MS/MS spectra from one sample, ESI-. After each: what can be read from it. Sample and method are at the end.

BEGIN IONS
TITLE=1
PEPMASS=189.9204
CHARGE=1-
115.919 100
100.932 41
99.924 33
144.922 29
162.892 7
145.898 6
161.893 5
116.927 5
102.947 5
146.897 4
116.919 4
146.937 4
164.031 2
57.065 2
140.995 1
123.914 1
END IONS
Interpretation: Likely inorganic or metal-containing ion. Estimated probability 0.80. Retention 381 s. Collision energy 21.5.

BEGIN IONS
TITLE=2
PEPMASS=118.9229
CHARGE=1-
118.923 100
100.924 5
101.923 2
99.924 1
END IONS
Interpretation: Likely inorganic or metal-containing ion. Estimated probability 0.80. Retention 382 s. Collision energy 21.5.

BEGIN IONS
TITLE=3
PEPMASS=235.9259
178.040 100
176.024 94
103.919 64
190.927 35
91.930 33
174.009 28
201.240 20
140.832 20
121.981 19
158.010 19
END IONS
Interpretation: Likely inorganic or metal-containing ion. A better scan would help confirm this. Estimated probability 0.78. Retention 382 s. Collision energy 21.5.

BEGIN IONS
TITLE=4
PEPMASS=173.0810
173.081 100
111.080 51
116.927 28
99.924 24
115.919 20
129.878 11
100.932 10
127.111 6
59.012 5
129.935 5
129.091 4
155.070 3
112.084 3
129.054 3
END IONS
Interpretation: Likely inorganic or metal-containing ion. A better scan would help confirm this. Estimated probability 0.78. Retention 382 s. Collision energy 21.5.

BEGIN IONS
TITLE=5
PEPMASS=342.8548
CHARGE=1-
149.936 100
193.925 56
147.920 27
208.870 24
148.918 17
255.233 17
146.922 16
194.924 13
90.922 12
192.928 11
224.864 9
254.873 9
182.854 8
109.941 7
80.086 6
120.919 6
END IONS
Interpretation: Likely inorganic or metal-containing ion. Estimated probability 0.80. Retention 382 s. Collision energy 21.5.

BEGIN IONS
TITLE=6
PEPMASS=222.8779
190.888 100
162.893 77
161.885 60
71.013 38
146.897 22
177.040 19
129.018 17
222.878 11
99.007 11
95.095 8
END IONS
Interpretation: Likely inorganic or metal-containing ion. Estimated probability 0.80. Retention 382 s. Collision energy 21.5.

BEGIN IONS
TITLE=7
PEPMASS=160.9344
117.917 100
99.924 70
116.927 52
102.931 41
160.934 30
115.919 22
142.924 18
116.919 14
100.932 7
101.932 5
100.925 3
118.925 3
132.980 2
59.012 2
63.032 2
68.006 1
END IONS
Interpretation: Likely inorganic or metal-containing ion. Estimated probability 0.80. The spectrum may be mixed. Retention 382 s. Collision energy 21.5.

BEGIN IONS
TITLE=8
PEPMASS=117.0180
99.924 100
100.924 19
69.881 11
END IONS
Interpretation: Likely inorganic or metal-containing ion. A better scan would help confirm this. Estimated probability 0.78. The spectrum may be mixed. Retention 382 s. Collision energy 21.5.

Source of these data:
Source: Solanum lycopersicum
MS platform: Thermo Q Exactive Plus Orbitrap
Preparation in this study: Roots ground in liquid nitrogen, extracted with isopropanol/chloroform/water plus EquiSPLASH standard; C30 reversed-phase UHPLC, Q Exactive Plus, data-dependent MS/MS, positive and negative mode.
Material: roots
Extract: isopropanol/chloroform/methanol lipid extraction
Treatment: hypoxia (48 h waterlogging)
Strain: Moneymaker
Method: C30 reversed phase, negative mode
Title: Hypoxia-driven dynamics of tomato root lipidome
